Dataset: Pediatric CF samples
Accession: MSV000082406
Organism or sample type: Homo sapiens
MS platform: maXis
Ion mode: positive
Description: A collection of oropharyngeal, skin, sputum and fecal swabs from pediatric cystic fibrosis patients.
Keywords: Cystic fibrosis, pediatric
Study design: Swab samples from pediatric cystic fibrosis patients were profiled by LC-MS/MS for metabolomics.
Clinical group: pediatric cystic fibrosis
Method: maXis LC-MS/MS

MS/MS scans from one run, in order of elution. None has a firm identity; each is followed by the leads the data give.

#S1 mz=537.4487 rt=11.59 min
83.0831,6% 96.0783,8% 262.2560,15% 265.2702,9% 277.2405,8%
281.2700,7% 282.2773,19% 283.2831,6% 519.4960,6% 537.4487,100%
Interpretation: Best ion formula, uncertain: C31H62NaO5+. Another ion of the same compound would help confirm this.

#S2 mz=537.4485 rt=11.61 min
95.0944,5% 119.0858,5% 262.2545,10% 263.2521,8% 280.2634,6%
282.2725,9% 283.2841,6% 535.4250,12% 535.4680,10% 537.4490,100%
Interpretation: Best ion formula, uncertain: C31H62NaO5+. Another ion of the same compound would help confirm this.

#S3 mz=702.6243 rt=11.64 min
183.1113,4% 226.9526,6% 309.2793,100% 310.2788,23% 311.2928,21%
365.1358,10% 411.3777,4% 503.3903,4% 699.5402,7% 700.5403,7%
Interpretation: Best ion formula, uncertain: C41H84NO7+.
Fragment ions: 309.2793 = C20H37O2+ | 311.2928 = C20H39O2+

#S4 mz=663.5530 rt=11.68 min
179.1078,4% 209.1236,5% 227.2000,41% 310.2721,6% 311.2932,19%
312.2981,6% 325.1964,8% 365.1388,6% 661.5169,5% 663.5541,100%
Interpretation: Best ion formula, uncertain: C41H75O6+. A better scan would help confirm this.
Fragment ions: 227.2000 = C14H27O2+ | 311.2932 = C20H39O2+ | 663.5541 = C41H75O6+ precursor

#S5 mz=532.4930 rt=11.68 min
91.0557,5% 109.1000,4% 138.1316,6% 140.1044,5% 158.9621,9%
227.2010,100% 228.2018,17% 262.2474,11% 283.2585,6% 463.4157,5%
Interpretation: Ion C31H66NO5+, likely [M+NH4]+ of C31H62O5; structure open. A better scan would help confirm this.
Fragment ions: 109.1000 = C8H13+ | 227.2010 = C14H27O2+
Chance of each structure for C31H62O5 [M+NH4]+: 44% 2-[2-(2-tridecoxyethoxy)ethoxy]ethyl dodecanoate, CCCCCCCCCCCCCOCCOCCOCCOC(=O)CCCCCCCCCCC | 56% none of these

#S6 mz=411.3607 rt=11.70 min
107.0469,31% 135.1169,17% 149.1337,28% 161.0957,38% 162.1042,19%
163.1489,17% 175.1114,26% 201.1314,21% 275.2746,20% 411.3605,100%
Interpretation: Composition C29H47O+; not identified further.

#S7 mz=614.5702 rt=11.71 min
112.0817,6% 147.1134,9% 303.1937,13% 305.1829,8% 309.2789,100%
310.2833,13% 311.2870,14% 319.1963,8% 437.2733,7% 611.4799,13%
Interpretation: Best ion formula, uncertain: C37H76NO5+.
Fragment ions: 309.2789 = C20H37O2+

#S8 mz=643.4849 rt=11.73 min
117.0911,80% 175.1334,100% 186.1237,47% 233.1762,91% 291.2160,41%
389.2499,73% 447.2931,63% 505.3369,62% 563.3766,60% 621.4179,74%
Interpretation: Low-mass fragments fit 117.0911 C6H13O2+.

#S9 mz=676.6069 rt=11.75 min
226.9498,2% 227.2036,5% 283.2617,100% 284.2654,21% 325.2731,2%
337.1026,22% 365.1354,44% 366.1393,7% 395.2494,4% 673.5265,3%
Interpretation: [M+NH4]+ of C39H78O7; probably CCCCCCCCCCCCCCCC(=O)OCCOCCOCCOCCOCCOCCCCCCCCCCCCC or a near isomer.
Fragment ions: 283.2617 = C18H35O2+
Chance of each structure for C39H78O7 [M+NH4]+: 71% CCCCCCCCCCCCCCCC(=O)OCCOCCOCCOCCOCCOCCCCCCCCCCCCC | 29% none of these

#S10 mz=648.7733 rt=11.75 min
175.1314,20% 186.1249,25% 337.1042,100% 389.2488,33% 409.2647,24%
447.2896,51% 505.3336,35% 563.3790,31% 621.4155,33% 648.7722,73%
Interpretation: No annotation.

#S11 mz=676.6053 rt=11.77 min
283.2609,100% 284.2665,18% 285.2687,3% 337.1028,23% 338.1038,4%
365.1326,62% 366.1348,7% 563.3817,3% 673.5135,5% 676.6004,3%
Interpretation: [M+NH4]+ of C39H78O7; probably CCCCCCCCCCCCCCCC(=O)OCCOCCOCCOCCOCCOCCCCCCCCCCCCC or a near isomer.

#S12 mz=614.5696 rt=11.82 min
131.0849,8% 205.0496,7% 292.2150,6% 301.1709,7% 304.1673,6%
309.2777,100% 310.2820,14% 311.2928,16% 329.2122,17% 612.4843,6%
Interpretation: Best ion formula, uncertain: C37H76NO5+.
Fragment ions: 131.0849 = C10H11+ | 309.2777 = C20H37O2+ | 311.2928 = C20H39O2+

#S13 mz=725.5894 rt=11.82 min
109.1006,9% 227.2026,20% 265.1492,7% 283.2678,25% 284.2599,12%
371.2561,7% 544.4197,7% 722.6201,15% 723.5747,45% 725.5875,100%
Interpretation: Low-mass fragments fit 109.1006 C8H13+.

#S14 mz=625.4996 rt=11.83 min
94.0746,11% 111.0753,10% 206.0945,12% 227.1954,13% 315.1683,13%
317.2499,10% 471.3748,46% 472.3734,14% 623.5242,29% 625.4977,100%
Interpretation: No confident match or formula.

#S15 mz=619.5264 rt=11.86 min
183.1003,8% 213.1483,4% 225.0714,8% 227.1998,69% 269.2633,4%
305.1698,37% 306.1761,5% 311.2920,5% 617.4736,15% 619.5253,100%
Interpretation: Best ion formula, uncertain: C39H71O5+.
Fragment ions: 183.1003 = C10H15O3+ | 213.1483 = C12H21O3+ | 227.1998 = C14H27O2+ | 311.2920 = C20H39O2+ | 619.5253 = C39H71O5+ precursor

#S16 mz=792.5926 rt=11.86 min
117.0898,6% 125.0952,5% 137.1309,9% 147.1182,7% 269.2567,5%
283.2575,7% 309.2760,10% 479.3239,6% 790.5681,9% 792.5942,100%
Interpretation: Composition C44H83NNaO9+; not identified further. Another ion of the same compound would help confirm this.

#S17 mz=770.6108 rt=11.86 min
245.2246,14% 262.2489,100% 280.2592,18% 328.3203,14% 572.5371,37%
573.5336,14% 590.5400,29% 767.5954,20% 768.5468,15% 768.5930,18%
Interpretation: Composition C44H84NO9+; not identified further.

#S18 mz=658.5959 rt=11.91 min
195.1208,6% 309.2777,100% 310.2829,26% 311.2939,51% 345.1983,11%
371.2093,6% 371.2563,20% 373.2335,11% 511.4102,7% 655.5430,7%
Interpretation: Tentative formulas, best first: C39H80NO6+, score 0.33.

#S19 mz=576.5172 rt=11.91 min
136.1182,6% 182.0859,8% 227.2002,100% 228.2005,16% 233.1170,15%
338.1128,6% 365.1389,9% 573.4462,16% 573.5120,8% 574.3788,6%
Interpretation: Ion C33H70NO6+, likely [M+NH4]+ of C33H66O6; structure open. A better scan would help confirm this.
Fragment ions: 227.2002 = C14H27O2+
Chance of each structure for C33H66O6 [M+NH4]+: 46% 2-[2-[2-(2-tridecoxyethoxy)ethoxy]ethoxy]ethyl dodecanoate, CCCCCCCCCCCCCOCCOCCOCCOCCOC(=O)CCCCCCCCCCC | 54% none of these

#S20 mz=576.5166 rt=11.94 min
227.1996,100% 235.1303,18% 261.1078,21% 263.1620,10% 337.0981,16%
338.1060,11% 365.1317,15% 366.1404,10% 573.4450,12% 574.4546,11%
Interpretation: Best ion formula, uncertain: C33H70NO6+. A better scan would help confirm this.

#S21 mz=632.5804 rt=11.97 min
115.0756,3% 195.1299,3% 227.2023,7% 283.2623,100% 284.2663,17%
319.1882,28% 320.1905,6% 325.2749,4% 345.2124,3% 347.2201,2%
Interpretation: [M+NH4]+ of C37H74O6; a weak lead is CCCCCCCCCCCCCCCC(=O)OCCOCCOCCOCCOCCCCCCCCCCCCC or something close to it. Likely class: Fatty Acyls.
Fragment ions: 283.2623 = C18H35O2+
Chance of each structure for C37H74O6 [M+NH4]+: 39% CCCCCCCCCCCCCCCC(=O)OCCOCCOCCOCCOCCCCCCCCCCCCC | 61% none of these

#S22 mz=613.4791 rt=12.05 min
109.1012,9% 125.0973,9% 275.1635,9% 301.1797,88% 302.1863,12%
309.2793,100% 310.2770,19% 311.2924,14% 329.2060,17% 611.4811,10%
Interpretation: Best ion formula, uncertain: C39H65O5+. A better scan would help confirm this.
Fragment ions: 109.1012 = C8H13+ | 275.1635 = C17H23O3+ | 301.1797 = C19H25O3+ | 302.1863 = C19H26O3+• | 309.2793 = C20H37O2+ | 311.2924 = C20H39O2+

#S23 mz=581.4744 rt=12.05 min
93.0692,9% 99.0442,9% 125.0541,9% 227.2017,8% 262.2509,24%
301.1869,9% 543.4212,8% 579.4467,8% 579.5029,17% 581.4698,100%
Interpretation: Low-mass fragments fit 99.0442 C5H7O2+, 93.0692 C7H9+.

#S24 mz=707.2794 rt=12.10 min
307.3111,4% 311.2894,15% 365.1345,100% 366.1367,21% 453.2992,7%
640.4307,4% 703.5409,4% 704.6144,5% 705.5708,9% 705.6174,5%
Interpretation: Best ion formula, uncertain: C40H44NaO10+.
Fragment ions: 365.1345 = C20H22NaO5+

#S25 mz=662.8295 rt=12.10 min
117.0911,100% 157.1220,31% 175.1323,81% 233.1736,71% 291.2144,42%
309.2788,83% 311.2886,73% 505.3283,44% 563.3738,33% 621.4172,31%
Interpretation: Low-mass fragments fit 157.1220 C9H17O2+, 117.0911 C6H13O2+.

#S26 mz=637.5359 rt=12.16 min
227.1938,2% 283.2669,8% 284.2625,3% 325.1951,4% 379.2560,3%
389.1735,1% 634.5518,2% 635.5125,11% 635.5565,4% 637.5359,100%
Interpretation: Best ion formula, uncertain: C39H73O6+. A better scan would help confirm this.

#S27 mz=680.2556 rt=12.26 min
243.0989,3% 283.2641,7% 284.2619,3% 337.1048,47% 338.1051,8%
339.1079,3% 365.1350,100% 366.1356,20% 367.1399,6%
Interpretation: Tentative formulas, best first: C36H39N3NaO9+, score 0.11.

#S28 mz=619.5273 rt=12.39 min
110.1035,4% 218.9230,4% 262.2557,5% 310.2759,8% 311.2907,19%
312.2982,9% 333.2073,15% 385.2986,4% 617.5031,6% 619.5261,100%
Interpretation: Best ion formula, uncertain: C39H71O5+.

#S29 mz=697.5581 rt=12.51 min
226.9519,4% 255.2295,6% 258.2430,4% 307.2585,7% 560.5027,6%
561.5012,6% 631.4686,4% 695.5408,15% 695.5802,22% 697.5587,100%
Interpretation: No annotation.

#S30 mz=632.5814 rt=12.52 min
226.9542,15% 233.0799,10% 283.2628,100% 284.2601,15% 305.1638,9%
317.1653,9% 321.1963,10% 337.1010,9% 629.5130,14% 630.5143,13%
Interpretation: [M+NH4]+ of C37H74O6; a weak lead is CCCCCCCCCCCCCCCC(=O)OCCOCCOCCOCCOCCCCCCCCCCCCC or something close to it. A better scan would help confirm this.
Fragment ions: 283.2628 = C18H35O2+
Chance of each structure for C37H74O6 [M+NH4]+: 36% CCCCCCCCCCCCCCCC(=O)OCCOCCOCCOCCOCCCCCCCCCCCCC | 64% none of these
